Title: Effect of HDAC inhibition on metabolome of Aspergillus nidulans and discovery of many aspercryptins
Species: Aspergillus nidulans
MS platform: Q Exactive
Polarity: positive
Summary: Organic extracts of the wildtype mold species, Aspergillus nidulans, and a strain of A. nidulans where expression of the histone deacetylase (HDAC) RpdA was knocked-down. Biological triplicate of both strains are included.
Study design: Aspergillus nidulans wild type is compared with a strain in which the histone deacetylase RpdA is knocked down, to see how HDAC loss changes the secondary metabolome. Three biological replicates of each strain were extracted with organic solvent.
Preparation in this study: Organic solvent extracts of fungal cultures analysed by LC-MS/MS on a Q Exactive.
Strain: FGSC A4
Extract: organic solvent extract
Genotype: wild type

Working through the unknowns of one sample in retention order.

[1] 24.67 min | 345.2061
101.0239 18 C4H5O3+
152.0706 22
194.0813 29
221.1324 15
225.1275 29 C16H17O+
249.1636 18 C19H21+ (loss of C2H8O4)
267.1380 26 C18H19O2+ (loss of C3H10O2)
267.1740 22 C19H23O+ (loss of C2H6O3)
283.1691 17 C19H23O2+ (loss of C2H6O2)
285.1484 31 C18H21O3+ (loss of C3H8O)
285.1851 20 C19H25O2+ (loss of C2H4O2)
291.1742 25 C21H23O+ (loss of 3 H2O)
299.0551 24
303.0505 16
305.0348 32
309.1477 17
309.1849 51 C21H25O2+ (loss of 2 H2O)
313.0925 23
323.0449 23
327.1594 21
327.1956 78 C21H27O3+ (loss of H2O)
345.2060 100 precursor
ID: C21H29O4+; most likely C21H28O4 as [M+H]+. No structure assigned. Class: Steroids and steroid derivatives. Estimated probability 0.71.
Ranked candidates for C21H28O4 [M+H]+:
- 21-Deoxycortisone, CC(=O)C1(O)CCC2C3CCC4=CC(=O)CCC4(C)C3C(=O)CC21C (0.32)
- Anecortave, CC12CCC(=O)C=C1CCC1C2=CCC2(C)C1CCC2(O)C(=O)CO (0.12)
- CC12CCC(=O)C=C1C=CC1C2CCC2(C)C1CCC2(O)C(=O)CO (0.07)
- CC(=O)C1(O)CC(O)C2C3C=CC4=CC(=O)CCC4(C)C3CCC21C (0.05)
- none of these (0.44)

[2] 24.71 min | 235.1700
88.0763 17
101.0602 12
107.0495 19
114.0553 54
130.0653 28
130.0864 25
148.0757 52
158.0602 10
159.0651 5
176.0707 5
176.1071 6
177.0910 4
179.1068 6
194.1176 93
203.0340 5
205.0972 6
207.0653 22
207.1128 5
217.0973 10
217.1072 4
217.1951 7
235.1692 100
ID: Tentative composition C15H23O2+. This scan alone may not settle the call. Much of the strong signal is not assigned to this ion.

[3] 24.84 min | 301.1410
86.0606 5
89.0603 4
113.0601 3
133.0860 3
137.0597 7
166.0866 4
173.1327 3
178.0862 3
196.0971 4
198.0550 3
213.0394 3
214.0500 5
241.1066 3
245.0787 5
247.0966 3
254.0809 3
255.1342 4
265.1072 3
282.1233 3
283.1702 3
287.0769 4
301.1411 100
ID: Likely calcium adduct ion: CaC10H26N2O4Na+. Estimated probability 0.55.

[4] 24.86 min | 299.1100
57.0708 3 C4H9+
71.0863 3 C5H11+
83.0862 2 C6H11+
85.1018 3 C6H13+
87.0447 2 C4H7O2+
89.0603 4 C4H9O2+
95.0859 3 C7H11+
103.0757 3 C5H11O2+
109.1015 3 C8H13+
147.1016 2 C7H15O3+
161.1073 4
193.0495 3 C10H9O4+
211.0577 5 C8H12NaO5+ (loss of C4H8O2)
225.0744 3 C9H14NaO5+ (loss of C3H6O2)
225.1275 6
239.1255 14
239.1431 3
253.1580 3
257.2478 3
271.0786 3 C10H16NaO7+ (loss of C2H4)
281.1536 5
299.1101 100 precursor
ID: Tentatively Triethyl citrate, CCOC(=O)CC(O)(CC(=O)OCC)C(=O)OCC or a related isomer (C12H20O7, [M+Na]+). Estimated probability 0.61.
Ranked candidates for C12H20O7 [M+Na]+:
- Triethyl citrate, CCOC(=O)CC(O)(CC(=O)OCC)C(=O)OCC (0.24)
- none of these (0.76)

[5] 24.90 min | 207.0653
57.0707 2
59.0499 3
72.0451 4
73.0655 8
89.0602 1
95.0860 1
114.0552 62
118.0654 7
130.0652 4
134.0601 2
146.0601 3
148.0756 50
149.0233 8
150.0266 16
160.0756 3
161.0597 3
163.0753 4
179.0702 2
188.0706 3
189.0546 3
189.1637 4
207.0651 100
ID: Tentative composition C11H11O4+. The call may need more than this one scan. Much of the strong signal is not assigned to this ion.

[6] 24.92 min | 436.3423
57.0707 6 C4H9+
71.0863 17 C5H11+
98.9846 3
137.0598 1
149.0234 100 C8H5O3+
157.0835 4
167.0339 29 C8H7O4+
201.1023 1
210.9502 1
285.1487 1
287.9130 1
299.1643 1
306.1596 3
341.1750 2
358.2017 1
375.1797 2
394.2441 1
402.2636 2
419.2662 3
ID: C26H46NO4+; most likely C26H42O4 as [M+NH4]+. No structure assigned. Class: Benzene and substituted derivatives. Estimated probability 0.92.
Ranked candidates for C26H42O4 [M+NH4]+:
- Dinonyl phthalate, CCCCCCCCCOC(=O)c1ccccc1C(=O)OCCCCCCCCC (0.11)
- Octyl decyl phthalate, CCCCCCCCCCOC(=O)c1ccccc1C(=O)OCCCCCCCC (0.05)
- 1-O-heptyl 2-O-undecyl benzene-1,2-dicarboxylate, CCCCCCCCCCCOC(=O)c1ccccc1C(=O)OCCCCCCC (0.04)
- bis(2-ethylheptyl) benzene-1,2-dicarboxylate, CCCCCC(CC)COC(=O)c1ccccc1C(=O)OCC(CC)CCCCC (0.03)
- none of these (0.77)

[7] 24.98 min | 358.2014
71.0863 9 C5H11+
74.0971 7
87.0447 17 C4H7O2+
91.0548 100 C7H7+
115.0393 69 C5H7O3+
133.0497 25 C5H9O4+
149.0234 90 C8H5O3+
161.0959 8 C11H13O+
162.0993 9
177.0914 9 C11H13O2+
178.0944 11
205.0864 11 C12H13O3+
225.1275 6 C16H17O+
249.1850 22 C16H25O2+
250.1882 72
251.1911 9
279.1378 6 C19H19O2+ (loss of C2H9NO2)
281.1534 6 C19H21O2+ (loss of C2H7NO2)
297.1486 9 C19H21O3+ (loss of C2H7NO)
299.1647 7 C19H23O3+ (loss of C2H5NO)
313.1798 7 C20H25O3+ (loss of CH3NO)
341.1749 9 C21H25O4+ (loss of NH3)
ID: C21H28NO4+; most likely C21H24O4 as [M+NH4]+. No structure assigned. Estimated probability 0.84.

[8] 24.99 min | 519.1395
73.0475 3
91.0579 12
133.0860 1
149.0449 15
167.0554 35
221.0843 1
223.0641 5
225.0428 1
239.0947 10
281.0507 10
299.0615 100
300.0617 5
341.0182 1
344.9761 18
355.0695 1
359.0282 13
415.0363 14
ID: Likely siloxane background ion. Estimated probability 0.95.

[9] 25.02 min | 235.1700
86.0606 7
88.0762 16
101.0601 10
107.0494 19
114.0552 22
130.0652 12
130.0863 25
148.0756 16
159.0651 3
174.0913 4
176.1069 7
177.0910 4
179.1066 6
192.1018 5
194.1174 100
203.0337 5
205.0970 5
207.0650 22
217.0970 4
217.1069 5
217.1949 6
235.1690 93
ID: Tentative composition C15H23O2+. This scan alone may not settle the call. Much of the strong signal is not assigned to this ion.

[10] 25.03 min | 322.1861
133.0861 4
149.0233 19 C8H5O3+
151.0966 5 C6H15O4+
157.0495 100 C7H9O4+
171.1379 4 C10H19O2+
179.0339 27
179.0702 4
193.0496 8
195.0286 6
203.0913 45 C9H15O5+
217.0859 10
217.1337 6
219.0652 4
233.0443 5
235.0967 5
245.0807 21
259.1440 4
263.0911 28
277.1284 4
285.1483 4
299.0616 5
305.0337 8
ID: Tentative composition C14H28NO7+. Estimated probability 0.60.

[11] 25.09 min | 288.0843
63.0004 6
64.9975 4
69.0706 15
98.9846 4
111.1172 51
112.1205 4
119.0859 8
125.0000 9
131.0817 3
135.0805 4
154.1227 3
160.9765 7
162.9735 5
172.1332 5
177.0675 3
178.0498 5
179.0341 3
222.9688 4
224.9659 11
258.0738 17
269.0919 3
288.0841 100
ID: C13H15NNaO5+; most likely C13H15NO5 as [M+Na]+. No structure assigned.

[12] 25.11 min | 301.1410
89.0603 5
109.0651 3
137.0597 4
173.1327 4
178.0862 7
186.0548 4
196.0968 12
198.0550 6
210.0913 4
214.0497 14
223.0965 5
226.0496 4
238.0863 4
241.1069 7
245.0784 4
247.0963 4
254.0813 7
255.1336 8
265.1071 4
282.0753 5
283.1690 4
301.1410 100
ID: Likely calcium adduct ion: CaC10H26N2O4Na+. Estimated probability 0.55.

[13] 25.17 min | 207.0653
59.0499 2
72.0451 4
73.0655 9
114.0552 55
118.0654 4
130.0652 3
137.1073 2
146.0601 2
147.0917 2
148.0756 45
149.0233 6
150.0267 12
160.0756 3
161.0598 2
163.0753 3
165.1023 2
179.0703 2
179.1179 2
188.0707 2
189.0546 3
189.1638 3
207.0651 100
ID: Tentative composition C11H11O4+. The call may need more than this one scan. Much of the strong signal is not assigned to this ion.

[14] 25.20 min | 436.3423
57.0708 6 C4H9+
71.0863 17 C5H11+
98.9847 5
149.0234 100 C8H5O3+
150.0264 1
157.0836 4
167.0340 27 C8H7O4+
201.1028 2
210.9498 1
225.1284 1
237.1268 1
267.1378 1
295.1688 1
299.1644 3
311.1630 1
323.1640 1
338.2094 1
341.1738 1
358.2014 2
374.1956 2
376.2136 1
402.2627 1
ID: C26H46NO4+; most likely C26H42O4 as [M+NH4]+. No structure assigned. Estimated probability 0.92.
Ranked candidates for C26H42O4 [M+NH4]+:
- Dinonyl phthalate, CCCCCCCCCOC(=O)c1ccccc1C(=O)OCCCCCCCCC (0.11)
- Octyl decyl phthalate, CCCCCCCCCCOC(=O)c1ccccc1C(=O)OCCCCCCCC (0.05)
- 1-O-heptyl 2-O-undecyl benzene-1,2-dicarboxylate, CCCCCCCCCCCOC(=O)c1ccccc1C(=O)OCCCCCCC (0.04)
- bis(2-ethylheptyl) benzene-1,2-dicarboxylate, CCCCCC(CC)COC(=O)c1ccccc1C(=O)OCC(CC)CCCCC (0.03)
- none of these (0.77)

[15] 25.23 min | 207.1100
59.0500 3
72.0451 7 C3H6NO+
73.0655 17 C4H9O+
114.0552 100 C5H8NO2+ (loss of C6H7N)
118.0654 5 C8H8N+ (loss of C3H7NO2)
130.0652 6 C9H8N+ (loss of C2H7NO2)
137.1074 5 C8H13N2+ (loss of C3H2O2)
146.0600 3
147.0917 4 C9H11N2+ (loss of C2H4O2)
148.0756 79 C9H10NO+ (loss of C2H5NO)
149.0234 8
150.0267 17
160.0757 3
161.0598 3
161.1074 4
163.0753 4 C10H11O2+ (loss of CH4N2)
165.1022 4 C9H13N2O+ (loss of C2H2O)
179.0703 3
179.1179 4 C10H15N2O+ (loss of CO)
189.0546 5
189.1638 4
207.1129 7 precursor
ID: C11H15N2O2+; most likely C11H14N2O2 as [M+H]+. No structure assigned. Estimated probability 0.85.

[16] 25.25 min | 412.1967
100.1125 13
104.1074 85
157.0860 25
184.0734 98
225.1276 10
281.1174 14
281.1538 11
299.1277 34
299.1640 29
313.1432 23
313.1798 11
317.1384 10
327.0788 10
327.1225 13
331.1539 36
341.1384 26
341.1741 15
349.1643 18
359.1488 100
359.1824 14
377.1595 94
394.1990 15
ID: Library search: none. Ranked ion formulas (unconfirmed): C20H30NO8+, score 0.86. Under C20H30NO8+: fragments: 377.1595 C20H25O7+, 359.1488 C20H23O6+, 349.1643 C19H25O6+, 341.1384 C20H21O5+, 331.1539 C19H23O5+, 327.1225 C19H19O5+, 317.1384 C18H21O5+, 313.1432 C19H21O4+, 299.1640 C19H23O3+, 299.1277 C18H19O4+, 281.1538 C19H21O2+, 281.1174 C18H17O3+, 225.1276 C16H17O+, 157.0860 C8H13O3+. Losses from the precursor: H2O + NH3 to 377.1595.

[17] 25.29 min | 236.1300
88.0762 19 C4H10NO+
89.0602 2
100.0761 2
101.0601 2
107.0494 21 C7H7O+
114.0552 2
130.0863 24 C6H12NO2+
142.0862 3
148.0756 2
159.0652 2
159.0804 2
176.1070 7 C11H14NO+ (loss of C2H4O2)
177.0910 4
179.1067 2
194.1175 100 C11H16NO2+ (loss of C2H2O)
195.1015 2
195.1125 1
195.1210 4
203.0337 2
207.0651 6
217.1952 2
236.1280 14 precursor
ID: C13H18NO3+; most likely C13H17NO3 as [M+H]+. No structure assigned. Estimated probability 0.74.

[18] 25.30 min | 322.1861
89.0603 5 C4H9O2+
149.0235 17 C8H5O3+
157.0496 100 C7H9O4+
162.1124 5 C7H16NO3+
171.1016 5 C9H15O3+
171.1380 6 C10H19O2+
179.0339 21
193.0495 4
195.0292 5
203.0914 43 C9H15O5+
217.0858 8
217.0970 5
219.0654 7
233.0446 5
235.0964 4
245.0810 17
261.0753 4
262.1077 4
263.0913 31
285.1485 4
299.0615 4
305.0339 5
ID: Tentative composition C14H28NO7+. Estimated probability 0.60.

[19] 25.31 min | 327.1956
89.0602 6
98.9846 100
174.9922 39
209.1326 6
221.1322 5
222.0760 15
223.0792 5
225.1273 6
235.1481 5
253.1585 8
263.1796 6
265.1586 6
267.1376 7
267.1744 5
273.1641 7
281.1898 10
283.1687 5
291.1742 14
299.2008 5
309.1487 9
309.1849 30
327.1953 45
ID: Tentative composition C21H27O3+.

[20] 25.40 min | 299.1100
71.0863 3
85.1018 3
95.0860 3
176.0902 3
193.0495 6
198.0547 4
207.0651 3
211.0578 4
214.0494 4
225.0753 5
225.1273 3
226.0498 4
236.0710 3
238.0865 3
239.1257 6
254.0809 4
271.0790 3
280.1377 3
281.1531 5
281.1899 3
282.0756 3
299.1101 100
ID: The ion is C12H20NaO7+. This scan alone may not settle the call.

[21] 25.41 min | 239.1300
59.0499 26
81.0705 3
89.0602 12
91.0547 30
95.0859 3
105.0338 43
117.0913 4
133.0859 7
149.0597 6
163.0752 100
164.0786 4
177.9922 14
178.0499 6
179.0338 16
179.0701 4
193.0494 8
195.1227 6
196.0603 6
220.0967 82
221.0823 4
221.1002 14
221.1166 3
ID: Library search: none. Formula: undetermined. Fragments with one fitting formula: 91.0547 C7H7+, 89.0602 C4H9O2+, 59.0499 C3H7O+. Possible markers: 91.0547 (benzyl or tropylium).

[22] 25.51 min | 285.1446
63.0004 8
86.0606 5 C4H8NO+
95.0496 4 C6H7O+
96.0449 6 C5H6NO+
98.9846 5
113.0601 15 C6H9O2+
113.0712 7 C5H9N2O+
114.0553 14 C5H8NO2+
125.0000 9
128.0708 4
131.0816 100 C5H11N2O2+
135.0634 4
155.0813 5 C7H11N2O2+
160.9765 12
162.0550 4
163.0583 6
173.0921 62 C7H13N2O3+
193.0496 3
222.9688 15
225.1274 8
267.1376 4
285.1474 6 precursor
ID: Tentative composition C13H21N2O5+. Estimated probability 0.73.
Ranked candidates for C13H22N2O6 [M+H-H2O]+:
- CC(=O)NC(CCCN(O)C(=O)C=C(C)CCO)C(=O)O (0.13)
- none of these (0.87)
